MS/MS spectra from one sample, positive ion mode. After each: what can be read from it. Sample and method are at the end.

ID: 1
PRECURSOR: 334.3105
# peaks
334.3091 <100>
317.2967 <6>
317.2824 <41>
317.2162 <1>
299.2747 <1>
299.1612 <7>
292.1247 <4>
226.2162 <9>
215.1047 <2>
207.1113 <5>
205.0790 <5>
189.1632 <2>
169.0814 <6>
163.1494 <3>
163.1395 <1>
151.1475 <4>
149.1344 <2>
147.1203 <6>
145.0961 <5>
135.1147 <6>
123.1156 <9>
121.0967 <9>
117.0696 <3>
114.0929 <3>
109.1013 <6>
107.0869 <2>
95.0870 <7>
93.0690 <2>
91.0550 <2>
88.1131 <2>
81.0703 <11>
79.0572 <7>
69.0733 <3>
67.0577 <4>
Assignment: Composition C22H40NO+; not identified further. Observed at 3.2 min.

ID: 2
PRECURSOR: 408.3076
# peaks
408.3105 <67> C24H42NO4+ (precursor)
391.2861 <8> C24H39O4+ (NH3 lost)
362.3049 <26> C23H40NO2+ (CH2O2 lost)
334.3105 <2>
294.1694 <6> C16H24NO4+
278.2105 <2>
266.1727 <31>
250.1785 <100>
249.2065 <2>
249.1705 <5>
248.1626 <6>
222.1837 <5>
221.1756 <78> C11H25O4+
220.1682 <10>
206.1520 <11>
192.1360 <7>
178.1204 <9>
164.1045 <7>
150.0887 <6>
149.0233 <16> C8H5O3+
136.0734 <3>
94.0269 <6>
81.0197 <16> CH5O4+
Assignment: Ion formula probably C24H42NO4+. A better scan would help confirm this. Observed at 3.2 min.

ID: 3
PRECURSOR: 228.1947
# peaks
228.1971 <100> C13H26NO2+ (precursor)
211.1699 <21> C13H23O2+ (NH3 lost)
210.1860 <2> C13H24NO+ (H2O lost)
193.1595 <27> C13H21O+ (H2O + NH3 lost)
175.1485 <34> C13H19+ (2 H2O + NH3 lost)
155.1072 <1>
151.1501 <3>
151.1119 <2> C10H15O+ (C3H11NO lost)
149.1313 <3>
147.1183 <3> C11H15+ (C2H11NO2 lost)
137.0970 <3>
135.1133 <2>
133.1028 <6> C10H13+ (C3H13NO2 lost)
127.0808 <2>
123.1172 <2> C9H15+
121.1011 <2> C9H13+
119.0868 <5> C9H11+
115.0769 <2> C6H11O2+
111.1184 <2> C8H15+
111.0802 <2> C7H11O+
109.1012 <12> C8H13+
107.0850 <2> C8H11+
105.0685 <2>
97.1039 <4>
97.0657 <2> C6H9O+
95.0867 <16> C7H11+
93.0719 <2>
91.0558 <3> C7H7+
85.0707 <2>
83.0873 <5>
81.0720 <10>
79.0557 <3> C6H7+
71.0488 <1> C4H7O+
69.0722 <4>
67.0561 <12>
55.0580 <8>
Assignment: Ion formula probably C13H26NO2+. A better scan would help confirm this. Observed at 3.3 min.

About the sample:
Organism or sample type: Mus musculus
Health: control
Genotype: db/m
Material: plasma
Enos background: +/+
Dataset: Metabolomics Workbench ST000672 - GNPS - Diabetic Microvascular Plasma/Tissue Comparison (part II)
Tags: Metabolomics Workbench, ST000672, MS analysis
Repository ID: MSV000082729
